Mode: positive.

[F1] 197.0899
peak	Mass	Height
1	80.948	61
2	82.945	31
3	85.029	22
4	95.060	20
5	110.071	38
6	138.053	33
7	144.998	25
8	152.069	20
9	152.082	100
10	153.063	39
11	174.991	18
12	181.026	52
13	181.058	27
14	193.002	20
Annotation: Best ion formula, uncertain: C7H14N2NaO3+. Another ion of the same compound would help confirm this. RT 0.3 min.
